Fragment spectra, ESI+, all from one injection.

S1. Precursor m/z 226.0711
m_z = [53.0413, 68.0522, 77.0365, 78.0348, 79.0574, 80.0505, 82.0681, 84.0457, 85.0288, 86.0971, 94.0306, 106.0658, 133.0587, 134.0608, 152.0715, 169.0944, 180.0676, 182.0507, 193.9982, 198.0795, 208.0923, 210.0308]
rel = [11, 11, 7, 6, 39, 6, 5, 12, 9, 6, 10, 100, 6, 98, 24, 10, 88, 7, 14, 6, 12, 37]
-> Ion formula probably C10H12NO5+. This spectrum alone may not be enough to confirm it. Estimated probability 0.79. RT 279 s.
Annotated peaks: 78.0348 C5H4N+ loss of C5H8O5; 80.0505 C5H6N+ loss of C5H6O5; 84.0457 C4H6NO+ loss of C6H6O4; 85.0288 C4H5O2+ loss of C6H7NO3; 106.0658 C7H8N+ loss of C3H4O5; 134.0608 C8H8NO+ loss of C2H4O4; 152.0715 C8H10NO2+ loss of C2H2O3

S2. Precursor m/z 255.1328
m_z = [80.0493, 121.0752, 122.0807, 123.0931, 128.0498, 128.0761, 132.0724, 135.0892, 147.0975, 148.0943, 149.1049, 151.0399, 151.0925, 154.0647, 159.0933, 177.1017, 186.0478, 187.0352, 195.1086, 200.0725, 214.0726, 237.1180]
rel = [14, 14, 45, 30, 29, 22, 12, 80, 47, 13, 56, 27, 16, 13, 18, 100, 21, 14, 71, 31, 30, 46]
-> C12H19N2O4+; most likely C12H18N2O4 as [M+H]+. No structure assigned. RT 280 s.

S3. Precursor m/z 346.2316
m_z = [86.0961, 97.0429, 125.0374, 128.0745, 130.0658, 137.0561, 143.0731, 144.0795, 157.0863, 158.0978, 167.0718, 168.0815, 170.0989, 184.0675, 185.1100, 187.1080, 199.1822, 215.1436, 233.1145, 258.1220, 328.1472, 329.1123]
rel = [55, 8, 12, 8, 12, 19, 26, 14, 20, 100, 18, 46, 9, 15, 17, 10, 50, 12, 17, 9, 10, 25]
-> Small ions: 158.0978 C11H12N+, 130.0658 C9H8N+, 86.0961 C5H12N+. No formula scored well. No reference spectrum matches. RT 280 s.

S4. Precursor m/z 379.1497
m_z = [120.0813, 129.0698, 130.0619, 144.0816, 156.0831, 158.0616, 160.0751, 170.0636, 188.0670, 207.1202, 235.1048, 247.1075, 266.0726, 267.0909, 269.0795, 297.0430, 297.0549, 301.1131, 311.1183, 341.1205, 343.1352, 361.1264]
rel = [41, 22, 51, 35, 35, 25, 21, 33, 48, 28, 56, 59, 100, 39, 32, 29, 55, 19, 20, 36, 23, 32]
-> C18H23N2O7+; most likely C18H22N2O7 as [M+H]+. No structure assigned. This scan alone may not settle the call. Estimated probability 0.90. RT 280 s.
Annotated peaks: 120.0813 C8H10N+; 129.0698 C10H9+; 144.0816 C10H10N+; 160.0751 C10H10NO+; 247.1075 C13H15N2O3+ loss of C5H8O4; 267.0909 C16H13NO3+•; 269.0795 C16H13O4+ loss of C2H10N2O3

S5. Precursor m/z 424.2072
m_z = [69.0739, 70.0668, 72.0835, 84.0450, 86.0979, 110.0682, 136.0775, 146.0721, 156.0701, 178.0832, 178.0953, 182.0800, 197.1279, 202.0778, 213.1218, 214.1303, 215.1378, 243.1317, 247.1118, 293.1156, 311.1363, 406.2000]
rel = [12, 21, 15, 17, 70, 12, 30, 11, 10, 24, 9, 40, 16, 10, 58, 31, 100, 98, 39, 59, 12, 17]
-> Ion formula probably C20H30N3O7+. This scan alone may not settle the call. RT 280 s.

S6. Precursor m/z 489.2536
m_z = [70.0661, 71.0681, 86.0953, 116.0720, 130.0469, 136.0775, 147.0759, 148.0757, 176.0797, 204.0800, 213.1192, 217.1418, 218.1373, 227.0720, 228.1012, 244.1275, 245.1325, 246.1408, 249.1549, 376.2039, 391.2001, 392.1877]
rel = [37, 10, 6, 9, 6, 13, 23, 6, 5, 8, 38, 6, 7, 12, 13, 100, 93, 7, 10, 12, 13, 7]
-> The ion at 245.1325 would be the monomer if this is a proton-bound dimer. Small ions: 147.0759 C5H11N2O3+, 70.0661 C4H8N+. No formula scored well. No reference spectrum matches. RT 281 s.

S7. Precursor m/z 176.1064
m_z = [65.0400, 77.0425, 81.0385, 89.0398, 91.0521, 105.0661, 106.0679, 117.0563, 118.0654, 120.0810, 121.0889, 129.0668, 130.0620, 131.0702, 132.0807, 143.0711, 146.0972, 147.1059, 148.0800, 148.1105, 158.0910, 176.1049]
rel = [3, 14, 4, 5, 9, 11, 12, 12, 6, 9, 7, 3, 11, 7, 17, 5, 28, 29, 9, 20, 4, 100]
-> Mass differences fit CH2O to 146.0972. Small ions: 146.0972 C10H12N+, 132.0807 C9H10N+, 120.0810 C8H10N+, 118.0654 C8H8N+, 89.0398 C7H5+. No formula scored well. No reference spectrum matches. RT 281 s.

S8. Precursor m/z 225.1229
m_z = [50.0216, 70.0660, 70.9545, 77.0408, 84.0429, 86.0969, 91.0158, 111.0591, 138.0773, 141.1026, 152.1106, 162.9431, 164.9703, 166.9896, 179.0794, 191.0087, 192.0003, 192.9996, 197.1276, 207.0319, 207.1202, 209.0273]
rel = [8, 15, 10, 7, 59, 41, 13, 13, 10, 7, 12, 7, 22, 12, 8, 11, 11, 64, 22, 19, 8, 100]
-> C11H17N2O3+; most likely C11H16N2O3 as [M+H]+. No structure assigned. Some main peaks are unassigned, so the spectrum may be mixed. RT 281 s.

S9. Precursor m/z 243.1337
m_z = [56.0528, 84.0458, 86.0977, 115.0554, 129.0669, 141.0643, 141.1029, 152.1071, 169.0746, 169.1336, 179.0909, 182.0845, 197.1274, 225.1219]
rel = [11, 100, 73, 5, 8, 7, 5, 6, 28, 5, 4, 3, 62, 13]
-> Ion formula probably C11H19N2O4+. This scan alone may not settle the call. RT 281 s.

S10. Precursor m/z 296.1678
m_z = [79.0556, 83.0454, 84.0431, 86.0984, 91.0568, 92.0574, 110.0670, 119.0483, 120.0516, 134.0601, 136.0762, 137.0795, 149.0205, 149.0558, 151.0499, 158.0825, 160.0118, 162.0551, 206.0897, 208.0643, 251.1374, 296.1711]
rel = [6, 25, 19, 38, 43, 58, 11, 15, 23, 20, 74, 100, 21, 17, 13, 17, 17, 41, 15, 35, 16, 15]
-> Ion formula probably C15H23N2O4+. What was isolated is the M+1 isotope of that ion. RT 281 s.

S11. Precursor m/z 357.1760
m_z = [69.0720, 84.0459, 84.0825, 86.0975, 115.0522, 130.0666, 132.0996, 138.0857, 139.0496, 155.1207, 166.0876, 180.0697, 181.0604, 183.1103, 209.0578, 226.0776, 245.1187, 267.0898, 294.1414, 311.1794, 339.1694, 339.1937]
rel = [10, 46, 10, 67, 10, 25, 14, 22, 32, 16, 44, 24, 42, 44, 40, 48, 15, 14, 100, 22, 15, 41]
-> Ion formula probably C15H25N4O6+. RT 281 s.

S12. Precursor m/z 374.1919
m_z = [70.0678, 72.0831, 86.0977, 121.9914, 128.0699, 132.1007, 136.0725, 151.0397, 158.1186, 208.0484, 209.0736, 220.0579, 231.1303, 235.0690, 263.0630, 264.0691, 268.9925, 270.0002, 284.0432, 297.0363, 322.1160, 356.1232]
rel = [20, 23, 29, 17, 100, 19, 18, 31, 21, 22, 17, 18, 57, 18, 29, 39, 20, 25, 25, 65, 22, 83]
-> Small ions: 158.1186 C8H16NO2+, 86.0977 C5H12N+. No formula scored well. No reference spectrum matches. RT 282 s.

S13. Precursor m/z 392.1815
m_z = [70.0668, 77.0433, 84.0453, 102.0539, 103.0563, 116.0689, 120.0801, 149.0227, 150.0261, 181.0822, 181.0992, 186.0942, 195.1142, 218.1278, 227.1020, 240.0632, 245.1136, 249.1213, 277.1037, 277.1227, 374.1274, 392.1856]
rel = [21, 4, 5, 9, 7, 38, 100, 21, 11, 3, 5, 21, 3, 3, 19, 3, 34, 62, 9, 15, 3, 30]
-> [M+H]+ of C19H25N3O6; probably Phe-Glu-Pro, NC(Cc1ccccc1)C(=O)NC(CCC(=O)O)C(=O)N1CCCC1C(=O)O or a near isomer. Class: Carboxylic acids and derivatives. Estimated probability 0.73. RT 282 s.
Annotated peaks: 84.0453 C4H6NO+; 120.0801 C8H10N+; 149.0227 C8H5O3+; 227.1020 C10H15N2O4+ loss of C9H11NO2; 245.1136 C10H17N2O5+ loss of C9H9NO; 277.1227 C17H15N3O+•; 392.1856 C19H26N3O6+ precursor
Chance of each structure for C19H25N3O6 [M+H]+: Phe-Glu-Pro, NC(Cc1ccccc1)C(=O)NC(CCC(=O)O)C(=O)N1CCCC1C(=O)O 73%; something else 27%

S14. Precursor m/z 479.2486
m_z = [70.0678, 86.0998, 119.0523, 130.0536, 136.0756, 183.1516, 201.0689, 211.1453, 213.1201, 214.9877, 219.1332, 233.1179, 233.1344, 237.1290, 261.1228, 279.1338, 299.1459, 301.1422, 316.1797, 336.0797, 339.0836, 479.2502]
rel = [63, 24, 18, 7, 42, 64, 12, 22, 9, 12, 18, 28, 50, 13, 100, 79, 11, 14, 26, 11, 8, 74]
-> Ion formula probably C23H35N4O7+. Estimated probability 0.55. RT 282 s.
Annotated peaks: 136.0756 C8H10NO+; 201.0689 C16H9+; 211.1453 C11H19N2O2+; 213.1201 C5H17N4O5+; 219.1332 C9H19N2O4+; 233.1179 C14H17O3+; 233.1344 C18H17+; 237.1290 C17H17O+; 261.1228 C14H17N2O3+; 279.1338 C14H19N2O4+; 316.1797 C21H22N3+ loss of C2H13NO7; 479.2502 C23H35N4O7+ precursor

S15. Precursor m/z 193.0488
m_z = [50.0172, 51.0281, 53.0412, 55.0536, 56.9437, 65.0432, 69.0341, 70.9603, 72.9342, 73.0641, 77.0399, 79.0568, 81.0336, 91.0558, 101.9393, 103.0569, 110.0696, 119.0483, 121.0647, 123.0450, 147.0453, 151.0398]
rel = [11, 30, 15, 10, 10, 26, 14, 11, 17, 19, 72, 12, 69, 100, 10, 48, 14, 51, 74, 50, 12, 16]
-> C10H9O4+; most likely C10H8O4 as [M+H]+. No structure assigned. RT 282 s.

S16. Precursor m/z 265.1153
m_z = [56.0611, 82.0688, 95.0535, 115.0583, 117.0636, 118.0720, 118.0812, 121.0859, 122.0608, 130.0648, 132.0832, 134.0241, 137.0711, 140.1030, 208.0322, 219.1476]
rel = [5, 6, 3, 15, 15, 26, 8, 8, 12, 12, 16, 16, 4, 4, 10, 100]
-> Composition C11H18N2NaO4+; not identified further. This ion alone may not settle the call. RT 282 s.

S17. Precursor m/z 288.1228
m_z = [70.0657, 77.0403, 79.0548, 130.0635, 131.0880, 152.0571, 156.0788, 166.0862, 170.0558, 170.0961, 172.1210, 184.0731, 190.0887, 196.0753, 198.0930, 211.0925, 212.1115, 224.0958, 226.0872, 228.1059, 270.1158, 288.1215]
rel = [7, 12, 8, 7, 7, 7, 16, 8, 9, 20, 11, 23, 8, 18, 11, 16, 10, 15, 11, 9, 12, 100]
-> Small ions: 79.0548 C6H7+, 70.0657 C4H8N+. No formula scored well. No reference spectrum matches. RT 283 s.

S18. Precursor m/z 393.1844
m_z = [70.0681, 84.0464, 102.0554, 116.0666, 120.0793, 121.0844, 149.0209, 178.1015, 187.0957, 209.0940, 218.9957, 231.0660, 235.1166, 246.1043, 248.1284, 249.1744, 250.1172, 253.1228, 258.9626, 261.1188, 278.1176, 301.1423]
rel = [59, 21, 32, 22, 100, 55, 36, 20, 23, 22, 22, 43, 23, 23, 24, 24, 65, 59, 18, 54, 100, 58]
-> Tentatively Phe-Glu-Pro, NC(Cc1ccccc1)C(=O)NC(CCC(=O)O)C(=O)N1CCCC1C(=O)O or a related isomer (C19H25N3O6, [M+H]+). Class: Carboxylic acids and derivatives. What was isolated is the M+1 isotope of that ion. Estimated probability 0.63. RT 283 s.

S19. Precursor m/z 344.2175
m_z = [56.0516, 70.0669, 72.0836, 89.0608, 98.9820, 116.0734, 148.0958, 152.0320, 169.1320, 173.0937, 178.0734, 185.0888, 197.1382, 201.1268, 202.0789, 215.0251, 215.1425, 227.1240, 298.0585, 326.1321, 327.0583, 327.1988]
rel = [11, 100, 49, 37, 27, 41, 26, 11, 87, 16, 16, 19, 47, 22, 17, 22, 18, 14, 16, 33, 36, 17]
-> Small ions: 89.0608 C4H9O2+. No formula scored well. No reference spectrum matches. RT 284 s.

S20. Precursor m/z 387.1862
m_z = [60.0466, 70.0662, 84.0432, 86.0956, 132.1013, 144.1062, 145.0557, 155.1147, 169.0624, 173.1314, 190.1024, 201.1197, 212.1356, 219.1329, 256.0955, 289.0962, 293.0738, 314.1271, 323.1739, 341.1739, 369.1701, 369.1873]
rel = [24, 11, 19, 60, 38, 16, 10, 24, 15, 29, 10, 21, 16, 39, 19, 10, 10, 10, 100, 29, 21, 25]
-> C16H27N4O7+; most likely C16H26N4O7 as [M+H]+. No structure assigned. This scan alone may not settle the call. Estimated probability 0.74. RT 284 s.
Annotated peaks: 70.0662 C4H8N+; 86.0956 C5H12N+; 132.1013 C6H14NO2+; 219.1329 C9H19N2O4+ loss of C7H8N2O3; 323.1739 C15H23N4O4+ loss of CH2O2 + H2O

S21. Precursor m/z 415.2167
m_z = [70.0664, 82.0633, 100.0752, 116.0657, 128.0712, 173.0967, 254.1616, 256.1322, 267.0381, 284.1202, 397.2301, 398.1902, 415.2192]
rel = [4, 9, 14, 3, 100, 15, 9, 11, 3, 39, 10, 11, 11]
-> Mass differences fit NH3 to 398.1902. Small ions: 128.0712 C6H10NO2+. No formula scored well. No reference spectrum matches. RT 284 s.

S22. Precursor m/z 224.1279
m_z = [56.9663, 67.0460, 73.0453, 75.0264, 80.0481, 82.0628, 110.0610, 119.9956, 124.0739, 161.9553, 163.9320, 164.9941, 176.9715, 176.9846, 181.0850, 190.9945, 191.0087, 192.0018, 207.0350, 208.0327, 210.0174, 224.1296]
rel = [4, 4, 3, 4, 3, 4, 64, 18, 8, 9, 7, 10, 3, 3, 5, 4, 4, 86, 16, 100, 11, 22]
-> Ion formula probably C12H18NO3+. Some main peaks are unassigned, so the spectrum may be mixed. RT 285 s.

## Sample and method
Source given for the study: vinegar
Acquired on: Agilent 5977B,  TripleTOF5600
Material: commercial vinegar
Title: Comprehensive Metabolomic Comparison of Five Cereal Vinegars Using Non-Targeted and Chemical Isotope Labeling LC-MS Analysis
